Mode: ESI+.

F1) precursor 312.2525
1) 271.2453, 100
2) 60.0446, 97 (C2H6NO+)
3) 277.2156, 53 (C18H29O2+)
4) 236.2081, 49
5) 218.1978, 35
6) 295.2450, 35
7) 253.2357, 30
8) 81.0700, 27 (C6H9+)
9) 135.1169, 26 (C10H15+)
10) 95.0856, 25 (C7H11+)
11) 83.0856, 22 (C6H11+)
12) 109.1015, 22 (C8H13+)
13) 69.0701, 21 (C5H9+)
14) 67.0545, 20 (C5H7+)
15) 93.0698, 19 (C7H9+)
16) 97.1011, 17 (C7H13+)
17) 161.1319, 16 (C12H17+)
18) 121.1011, 15 (C9H13+)
19) 151.1122, 14 (C10H15O+)
20) 107.0855, 13 (C8H11+)
21) 133.1008, 13 (C10H13+)
22) 111.1169, 13 (C8H15+)
Best ion formula, uncertain: C18H34NO3+. It comes off at 880 s.

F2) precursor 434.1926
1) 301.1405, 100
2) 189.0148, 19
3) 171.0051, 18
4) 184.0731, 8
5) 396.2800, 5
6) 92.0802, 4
Ranked ion formulas (unconfirmed): C24H29NNaO5+ 0.10. It comes off at 877 s.

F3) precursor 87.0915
1) 87.0916, 100 (C4H11N2+ precursor)
2) 70.0652, 31 (C4H8N+)
3) 83.3083, 5
4) 79.3248, 4
5) 69.2484, 4
6) 80.4677, 4
7) 54.2903, 3
Likely formula C4H10N2 ([M+H]+, ion C4H11N2+). A better scan would help confirm this. It comes off at 881 s.
Possible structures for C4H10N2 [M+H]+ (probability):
- Piperazine, C1CNCCN1 0.34
- 1-Aminopyrrolidine, NN1CCCC1 0.05
- 3-iminobutan-2-amine, CC(=N)C(C)N 0.04
- butanimidamide, CCCC(=N)N 0.04
- Diazinane, C1CCNNC1 0.03
- none of these 0.50

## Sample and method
Source: Homo sapiens
Preparation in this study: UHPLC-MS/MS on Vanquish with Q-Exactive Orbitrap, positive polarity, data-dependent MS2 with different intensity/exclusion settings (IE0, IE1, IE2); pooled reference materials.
Material: serum (reference material SRM 971)
Method: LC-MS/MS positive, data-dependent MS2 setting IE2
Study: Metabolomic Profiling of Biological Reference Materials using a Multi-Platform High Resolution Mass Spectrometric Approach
